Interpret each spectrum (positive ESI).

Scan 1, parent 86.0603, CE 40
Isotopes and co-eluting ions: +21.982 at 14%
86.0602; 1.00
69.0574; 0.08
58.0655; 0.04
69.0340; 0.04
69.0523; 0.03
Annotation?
Ion C4H8NO+, likely [M+H]+ of C4H7NO; structure open. (p = 0.74). Retention 16.7 min.
Structure candidates for C4H7NO [M+H]+, most likely first: Methacrylamide, C=C(C)C(N)=O: 0.16; 3-aminobut-3-en-2-one, C=C(N)C(C)=O: 0.10; 2H-oxet-3-ylmethanamine, NCC1=COC1: 0.06; 2-aminobut-3-enal, C=CC(N)C=O: 0.04; 2-(aminomethyl)prop-2-enal, C=C(C=O)CN: 0.04; not listed: 0.60
Fragment ions: 86.0602 C4H8NO+ precursor; 69.0340 C4H5O+ (NH3 lost); 58.0655 C3H8N+ (CO lost)

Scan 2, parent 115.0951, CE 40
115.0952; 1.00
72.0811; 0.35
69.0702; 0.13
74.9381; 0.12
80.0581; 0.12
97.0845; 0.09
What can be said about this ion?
Ion C6H12NO+, likely [M+H]+ of C6H11NO; structure open. The selected precursor is its M+1 isotope peak. (p = 0.83) The spectrum may be mixed. Retention 16.7 min.

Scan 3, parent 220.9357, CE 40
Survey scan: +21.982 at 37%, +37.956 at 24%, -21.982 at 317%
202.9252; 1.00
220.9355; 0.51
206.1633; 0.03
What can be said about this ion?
Mass differences fit H2O to 202.9252. Retention 16.9 min.

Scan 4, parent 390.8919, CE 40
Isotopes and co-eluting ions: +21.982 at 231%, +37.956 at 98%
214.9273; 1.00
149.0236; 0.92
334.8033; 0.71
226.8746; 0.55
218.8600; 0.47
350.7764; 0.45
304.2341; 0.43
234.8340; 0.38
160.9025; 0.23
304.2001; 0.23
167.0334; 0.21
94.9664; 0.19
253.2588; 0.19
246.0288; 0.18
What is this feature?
Reads as inorganic or metal-containing ion. (p = 0.65). Retention 16.8 min.

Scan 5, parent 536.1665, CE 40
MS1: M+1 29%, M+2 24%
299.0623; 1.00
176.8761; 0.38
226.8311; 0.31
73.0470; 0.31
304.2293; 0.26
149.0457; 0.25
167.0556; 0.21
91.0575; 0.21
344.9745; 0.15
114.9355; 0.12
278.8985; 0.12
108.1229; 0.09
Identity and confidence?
Reads as siloxane background ion. This scan alone may not settle the call. (p = 0.93). Retention 16.7 min.

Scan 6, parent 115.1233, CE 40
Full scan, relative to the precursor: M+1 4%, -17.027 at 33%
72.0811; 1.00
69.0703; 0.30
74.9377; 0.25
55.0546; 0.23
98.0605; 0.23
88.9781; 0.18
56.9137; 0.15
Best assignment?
Ion C6H15N2+, likely [M+H]+ of C6H14N2; structure open. (p = 0.78). Retention 16.9 min.
Fragment ions: 72.0811 C4H10N+ (C2H5N lost); 69.0703 C5H9+ (CH6N2 lost); 55.0546 C4H7+ (C2H8N2 lost)

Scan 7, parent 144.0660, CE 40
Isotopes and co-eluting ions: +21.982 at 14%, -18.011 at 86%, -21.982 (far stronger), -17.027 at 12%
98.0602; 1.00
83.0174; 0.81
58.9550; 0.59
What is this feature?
Ion formula probably C6H10NO3+. Retention 16.7 min.

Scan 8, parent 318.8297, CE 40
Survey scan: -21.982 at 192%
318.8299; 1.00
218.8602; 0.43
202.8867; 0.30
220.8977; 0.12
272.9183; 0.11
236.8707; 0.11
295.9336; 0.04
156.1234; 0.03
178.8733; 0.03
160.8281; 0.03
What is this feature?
Reads as inorganic or metal-containing ion. (p = 0.80). Retention 16.8 min.

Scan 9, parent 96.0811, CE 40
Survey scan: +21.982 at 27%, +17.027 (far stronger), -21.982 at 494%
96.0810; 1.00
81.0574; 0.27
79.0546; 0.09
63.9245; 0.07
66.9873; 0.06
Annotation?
Ion C6H10N+, likely [M+H]+ of C6H9N; structure open. (p = 0.78). Retention 16.7 min.
Structure candidates for C6H9N [M+H]+, most likely first: 2,5-Dimethyl-1H-pyrrole, Cc1ccc(C)[nH]1: 0.37; not listed: 0.63
Fragment ions: 96.0810 C6H10N+ precursor; 79.0546 C6H7+ (NH3 lost)

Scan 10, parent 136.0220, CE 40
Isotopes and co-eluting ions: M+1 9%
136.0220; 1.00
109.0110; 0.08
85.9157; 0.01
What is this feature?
Ion formula probably C7H6NS+. This scan alone may not settle the call. (p = 0.80). Retention 16.7 min.
Fragment ions: 136.0220 C7H6NS+ precursor; 109.0110 C6H5S+ (HCN lost)

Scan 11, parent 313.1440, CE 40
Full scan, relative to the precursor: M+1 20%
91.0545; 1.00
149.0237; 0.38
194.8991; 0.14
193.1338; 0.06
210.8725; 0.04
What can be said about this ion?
Likely Benzyl butyl phthalate, CCCCOC(=O)c1ccccc1C(=O)OCc1ccccc1 or a close isomer (C19H20O4, [M+H]+). Likely class: Benzene and substituted derivatives. (p = 0.85). Retention 16.7 min.
Structure candidates for C19H20O4 [M+H]+, most likely first: Benzyl butyl phthalate, CCCCOC(=O)c1ccccc1C(=O)OCc1ccccc1: 0.85; not listed: 0.15
Fragment ions: 149.0237 C8H5O3+; 91.0545 C7H7+

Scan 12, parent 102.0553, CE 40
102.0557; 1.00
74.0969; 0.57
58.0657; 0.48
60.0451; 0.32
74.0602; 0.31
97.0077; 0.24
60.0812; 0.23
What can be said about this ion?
The ion is C4H8NO2+. (p = 1.00) The spectrum may be mixed. Retention 16.8 min.
Fragment ions: 102.0557 C4H8NO2+ precursor; 74.0602 C3H8NO+ (CO lost); 60.0451 C2H6NO+ (C2H2O lost); 58.0657 C3H8N+ (CO2 lost)

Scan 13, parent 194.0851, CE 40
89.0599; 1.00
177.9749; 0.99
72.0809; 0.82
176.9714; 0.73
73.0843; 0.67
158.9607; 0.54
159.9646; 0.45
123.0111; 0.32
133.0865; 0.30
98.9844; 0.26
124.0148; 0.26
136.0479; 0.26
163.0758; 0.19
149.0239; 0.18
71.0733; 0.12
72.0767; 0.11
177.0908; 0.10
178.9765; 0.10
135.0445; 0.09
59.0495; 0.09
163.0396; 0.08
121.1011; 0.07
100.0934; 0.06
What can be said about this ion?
The ion is C7H16NO3S+. This ion alone may not settle the call. Much of the strong signal is not assigned to this ion. The spectrum may be mixed. Retention 17.0 min.

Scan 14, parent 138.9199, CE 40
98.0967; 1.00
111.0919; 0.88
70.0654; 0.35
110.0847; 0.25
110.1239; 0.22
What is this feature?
No annotation. The spectrum may be mixed. Retention 16.7 min.

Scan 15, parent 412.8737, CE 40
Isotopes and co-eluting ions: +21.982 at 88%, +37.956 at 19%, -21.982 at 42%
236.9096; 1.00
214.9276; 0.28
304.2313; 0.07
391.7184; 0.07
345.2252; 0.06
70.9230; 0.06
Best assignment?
Reads as inorganic or metal-containing ion. (p = 0.65). Retention 16.9 min.

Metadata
Instrument: Thermo Q Exactive HF-X Orbitrap
Preparation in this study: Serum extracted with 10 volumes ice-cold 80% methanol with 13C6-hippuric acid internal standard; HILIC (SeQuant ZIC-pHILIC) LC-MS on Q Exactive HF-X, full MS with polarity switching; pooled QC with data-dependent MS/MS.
Sample metadata: method: positive ion data-dependent MS/MS; run type: pooled QC; chromatography: HILIC; SeQuant ZIC- pHILIC (150 x 2.1mm,5um); material: Blood (serum)
Data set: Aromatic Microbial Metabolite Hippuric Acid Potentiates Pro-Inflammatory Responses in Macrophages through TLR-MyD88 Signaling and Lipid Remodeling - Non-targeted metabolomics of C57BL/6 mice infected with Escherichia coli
